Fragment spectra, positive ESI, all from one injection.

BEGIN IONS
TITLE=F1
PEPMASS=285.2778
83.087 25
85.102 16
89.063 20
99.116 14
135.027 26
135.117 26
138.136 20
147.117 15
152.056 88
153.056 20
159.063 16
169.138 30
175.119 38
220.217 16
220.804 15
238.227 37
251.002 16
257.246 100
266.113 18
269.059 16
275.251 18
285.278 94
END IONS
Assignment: Neutral losses: C2H4 to 257.246. By mass alone: 99.116 C7H15+, 85.102 C6H13+, 83.087 C6H11+. tR 0.7 min.

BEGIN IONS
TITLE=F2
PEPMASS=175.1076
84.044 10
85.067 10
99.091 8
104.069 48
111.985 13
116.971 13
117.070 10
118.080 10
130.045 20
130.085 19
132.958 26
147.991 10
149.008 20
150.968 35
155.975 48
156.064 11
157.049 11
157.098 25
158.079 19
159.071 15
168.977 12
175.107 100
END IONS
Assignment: Likely formula C7H14N2O3 ([M+H]+, ion C7H15N2O3+). tR 0.7 min.

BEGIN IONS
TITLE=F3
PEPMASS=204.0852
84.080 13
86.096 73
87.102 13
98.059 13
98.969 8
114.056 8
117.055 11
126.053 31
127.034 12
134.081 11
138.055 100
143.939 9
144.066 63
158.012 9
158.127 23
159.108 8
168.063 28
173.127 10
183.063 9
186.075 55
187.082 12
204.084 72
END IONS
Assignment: [M+H-H2O]+ of C8H15NO6; a weak lead is N-acetylglucosamine, CC(=O)NC1C(O)OC(CO)C(O)C1O or something close to it. Class: Organooxygen compounds. Confidence 0.63. tR 0.7 min.
Ranked candidates for C8H15NO6 [M+H-H2O]+: N-acetylglucosamine, CC(=O)NC1C(O)OC(CO)C(O)C1O: 0.09; N-Acetyl-D-Mannosamine, CC(=O)NC(C=O)C(O)C(O)C(O)CO: 0.09; other: 0.82
Fragment ions: 84.080 C5H10N+; 86.096 C5H12N+; 98.059 C5H8NO+; 114.056 C5H8NO2+ (loss of C3H6O3); 117.055 C5H9O3+ (loss of C3H5NO2); 126.053 C6H8NO2+ (loss of C2H6O3); 134.081 C5H12NO3+ (loss of C3H2O2); 138.055 C7H8NO2+ (loss of CH6O3); 144.066 C6H10NO3+ (loss of C2H4O2); 186.075 C8H12NO4+ (loss of H2O); 204.084 C8H14NO5+ (precursor)

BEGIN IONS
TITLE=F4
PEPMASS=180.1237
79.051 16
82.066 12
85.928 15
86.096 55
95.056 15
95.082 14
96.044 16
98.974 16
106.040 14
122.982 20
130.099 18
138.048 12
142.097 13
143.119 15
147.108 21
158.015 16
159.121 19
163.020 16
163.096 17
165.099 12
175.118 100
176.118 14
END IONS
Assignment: Neutral losses: NH3 to 163.096. By mass alone: 86.096 C5H12N+. Commonly read as 86.096 (leucine or isoleucine immonium), though other structures fit. tR 0.7 min.

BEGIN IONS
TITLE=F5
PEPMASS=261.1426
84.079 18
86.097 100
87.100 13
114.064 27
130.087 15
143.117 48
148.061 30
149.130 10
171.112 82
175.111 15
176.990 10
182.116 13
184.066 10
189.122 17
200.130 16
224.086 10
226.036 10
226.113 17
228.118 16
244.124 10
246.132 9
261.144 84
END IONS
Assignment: Ion formula C11H21N2O5+; adduct and structure open. A better scan would help confirm this. Confidence 0.91. tR 0.8 min.
Fragment ions: 84.079 C5H10N+; 86.097 C5H12N+; 130.087 C6H12NO2+; 143.117 C7H15N2O+; 148.061 C5H10NO4+; 171.112 C8H15N2O2+ (loss of C3H6O3); 182.116 C10H16NO2+ (loss of CH5NO3); 189.122 C8H17N2O3+ (loss of C3H4O2); 261.144 C11H21N2O5+ (precursor)

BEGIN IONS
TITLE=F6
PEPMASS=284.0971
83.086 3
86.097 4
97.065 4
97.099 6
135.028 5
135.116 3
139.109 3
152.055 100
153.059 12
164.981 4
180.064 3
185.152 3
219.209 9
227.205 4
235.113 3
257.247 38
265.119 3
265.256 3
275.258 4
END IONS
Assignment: Likely formula C10H13N5O5 ([M+H]+, ion C10H14N5O5+). Confidence 0.84. tR 0.8 min.
Fragment ions: 152.055 C5H6N5O+

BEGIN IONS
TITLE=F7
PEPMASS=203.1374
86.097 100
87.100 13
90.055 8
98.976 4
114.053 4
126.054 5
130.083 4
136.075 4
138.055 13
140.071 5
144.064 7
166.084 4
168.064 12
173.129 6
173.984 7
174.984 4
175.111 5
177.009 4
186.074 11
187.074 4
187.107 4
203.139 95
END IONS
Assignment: Likely formula C9H18N2O3 ([M+H]+, ion C9H19N2O3+). Confidence 0.81. tR 0.8 min.
Fragment ions: 86.097 C5H12N+; 90.055 C3H8NO2+; 114.053 C5H8NO2+ (loss of C4H11NO); 126.054 C6H8NO2+ (loss of C3H11NO); 140.071 C7H10NO2+ (loss of C2H9NO); 144.064 C6H10NO3+ (loss of C3H9N); 173.129 C8H17N2O2+ (loss of CH2O); 187.107 C8H15N2O3+ (loss of CH4); 203.139 C9H19N2O3+ (precursor)

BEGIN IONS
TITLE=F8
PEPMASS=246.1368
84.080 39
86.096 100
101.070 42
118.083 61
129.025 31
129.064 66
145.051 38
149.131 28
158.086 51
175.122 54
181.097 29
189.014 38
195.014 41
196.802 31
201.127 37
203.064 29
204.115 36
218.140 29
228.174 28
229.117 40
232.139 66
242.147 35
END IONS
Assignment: By mass alone: 101.070 C4H9N2O+, 86.096 C5H12N+, 84.080 C5H10N+. Commonly read as 86.096 (leucine or isoleucine immonium), 84.080 (lysine or pipecolate immonium), though other structures fit. tR 0.8 min.

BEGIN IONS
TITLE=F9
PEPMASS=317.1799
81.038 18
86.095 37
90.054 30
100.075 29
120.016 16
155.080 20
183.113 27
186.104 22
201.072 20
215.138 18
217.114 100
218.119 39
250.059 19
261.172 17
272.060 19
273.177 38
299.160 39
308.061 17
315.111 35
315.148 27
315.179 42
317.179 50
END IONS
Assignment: By mass alone: 90.054 C3H8NO2+, 86.095 C5H12N+. Commonly read as 86.095 (leucine or isoleucine immonium), though other structures fit. tR 0.8 min.

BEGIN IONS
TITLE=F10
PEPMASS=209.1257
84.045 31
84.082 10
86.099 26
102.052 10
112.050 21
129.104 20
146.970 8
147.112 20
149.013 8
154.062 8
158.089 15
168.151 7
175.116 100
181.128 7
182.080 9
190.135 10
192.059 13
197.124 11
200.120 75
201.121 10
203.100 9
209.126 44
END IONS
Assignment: By mass alone: 84.082 C5H10N+, 84.045 C4H6NO+. Commonly read as 84.045 (glutamate or glutamine fragment), though other structures fit. tR 0.8 min.

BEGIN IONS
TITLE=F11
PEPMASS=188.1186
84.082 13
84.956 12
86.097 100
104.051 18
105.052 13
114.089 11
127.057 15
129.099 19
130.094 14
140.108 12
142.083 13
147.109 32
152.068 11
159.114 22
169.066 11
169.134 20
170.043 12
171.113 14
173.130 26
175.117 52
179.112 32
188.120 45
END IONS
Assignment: By mass alone: 140.108 C8H14NO+, 86.097 C5H12N+, 84.082 C5H10N+. Commonly read as 86.097 (leucine or isoleucine immonium), though other structures fit. tR 0.8 min.

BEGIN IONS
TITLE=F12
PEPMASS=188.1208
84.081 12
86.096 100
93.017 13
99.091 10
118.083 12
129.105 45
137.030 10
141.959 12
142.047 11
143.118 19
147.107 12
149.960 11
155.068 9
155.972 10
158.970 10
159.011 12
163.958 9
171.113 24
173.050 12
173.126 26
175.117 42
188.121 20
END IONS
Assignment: By mass alone: 99.091 C5H11N2+, 86.096 C5H12N+, 84.081 C5H10N+. Commonly read as 86.096 (leucine or isoleucine immonium), though other structures fit. tR 0.9 min.

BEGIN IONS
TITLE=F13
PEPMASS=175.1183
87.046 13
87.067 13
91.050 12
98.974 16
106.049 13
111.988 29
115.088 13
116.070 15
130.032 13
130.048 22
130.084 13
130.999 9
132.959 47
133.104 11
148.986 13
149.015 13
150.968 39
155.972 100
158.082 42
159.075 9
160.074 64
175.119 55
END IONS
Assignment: Tentative composition C6H15N4O2+. A better scan would help confirm this. tR 0.9 min.

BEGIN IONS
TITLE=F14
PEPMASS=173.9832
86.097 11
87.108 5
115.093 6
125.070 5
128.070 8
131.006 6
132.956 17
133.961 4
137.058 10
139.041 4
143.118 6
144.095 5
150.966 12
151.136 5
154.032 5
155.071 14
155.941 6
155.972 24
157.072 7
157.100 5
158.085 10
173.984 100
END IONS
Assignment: Tentative composition C5H4NO4S+. A better scan would help confirm this. tR 0.9 min.

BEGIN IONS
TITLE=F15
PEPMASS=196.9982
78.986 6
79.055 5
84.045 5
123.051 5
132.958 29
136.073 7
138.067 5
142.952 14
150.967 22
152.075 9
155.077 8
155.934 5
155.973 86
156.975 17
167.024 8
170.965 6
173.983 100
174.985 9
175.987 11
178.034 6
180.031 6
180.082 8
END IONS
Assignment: Reads as inorganic or metal-containing ion. Confidence 0.80. tR 0.9 min.

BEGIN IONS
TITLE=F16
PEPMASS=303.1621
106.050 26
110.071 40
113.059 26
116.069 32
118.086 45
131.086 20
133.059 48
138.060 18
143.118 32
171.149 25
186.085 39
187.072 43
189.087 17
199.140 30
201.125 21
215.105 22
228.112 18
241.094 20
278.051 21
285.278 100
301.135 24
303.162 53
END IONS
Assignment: By mass alone: 131.086 C10H11+, 118.086 C5H12NO2+, 116.069 C5H10NO2+. tR 0.9 min.

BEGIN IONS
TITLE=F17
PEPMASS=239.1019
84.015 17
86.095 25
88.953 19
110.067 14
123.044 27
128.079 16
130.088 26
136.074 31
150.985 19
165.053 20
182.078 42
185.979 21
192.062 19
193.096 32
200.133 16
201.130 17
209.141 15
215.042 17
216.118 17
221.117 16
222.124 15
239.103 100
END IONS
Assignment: Tentative composition C11H15N2O4+. Much of the strong signal is not assigned to this ion. tR 0.9 min.

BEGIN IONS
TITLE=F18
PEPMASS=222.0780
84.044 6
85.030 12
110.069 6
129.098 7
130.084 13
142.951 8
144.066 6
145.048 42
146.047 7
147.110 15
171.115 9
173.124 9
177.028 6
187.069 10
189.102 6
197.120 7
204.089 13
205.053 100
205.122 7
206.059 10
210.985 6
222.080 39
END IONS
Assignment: Tentative composition C8H16NO4S+. This spectrum alone may not be enough to confirm it. Confidence 0.62. tR 0.9 min.
Fragment ions: 145.048 C6H9O4+ (loss of C2H7NS); 205.053 C8H13O4S+ (loss of NH3); 222.080 C8H16NO4S+ (precursor)

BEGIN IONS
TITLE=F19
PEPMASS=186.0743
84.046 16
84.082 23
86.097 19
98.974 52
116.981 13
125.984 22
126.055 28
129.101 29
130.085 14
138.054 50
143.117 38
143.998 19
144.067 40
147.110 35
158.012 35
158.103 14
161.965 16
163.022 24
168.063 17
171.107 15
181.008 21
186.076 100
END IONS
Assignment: Tentative composition C8H12NO4+. A better scan would help confirm this. Much of the strong signal is not assigned to this ion. tR 0.9 min.

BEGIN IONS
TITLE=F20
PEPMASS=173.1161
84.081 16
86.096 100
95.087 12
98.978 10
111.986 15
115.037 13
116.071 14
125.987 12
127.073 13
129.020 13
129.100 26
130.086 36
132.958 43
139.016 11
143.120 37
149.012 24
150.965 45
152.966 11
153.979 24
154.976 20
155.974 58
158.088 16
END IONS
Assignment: By mass alone: 116.071 C5H10NO2+. tR 1.0 min.

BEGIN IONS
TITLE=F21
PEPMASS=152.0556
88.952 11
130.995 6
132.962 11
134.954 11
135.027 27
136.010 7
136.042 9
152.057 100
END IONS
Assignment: Ion formula C5H6N5O+; adduct and structure open. A better scan would help confirm this. tR 1.0 min.

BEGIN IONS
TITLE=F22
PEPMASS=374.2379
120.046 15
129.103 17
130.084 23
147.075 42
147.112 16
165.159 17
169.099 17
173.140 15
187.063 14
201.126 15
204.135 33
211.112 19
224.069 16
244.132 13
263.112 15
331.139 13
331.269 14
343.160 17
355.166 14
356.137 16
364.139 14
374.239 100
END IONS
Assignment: By mass alone: 129.103 C6H13N2O+. tR 1.0 min.

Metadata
Species: Mus musculus
Mass spectrometer: maXis
Preparation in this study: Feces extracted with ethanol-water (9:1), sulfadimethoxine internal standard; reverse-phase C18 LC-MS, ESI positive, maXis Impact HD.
Sample: material: feces; extract: ethanol-water (9:1); method: reverse phase C18, ESI positive, maXis Impact HD; health: NASH, obesity, HCC; strain: C57Bl/6; treatment: high-fat diet; genotype: wild type; antibiotics: none; time: 11 months
Study: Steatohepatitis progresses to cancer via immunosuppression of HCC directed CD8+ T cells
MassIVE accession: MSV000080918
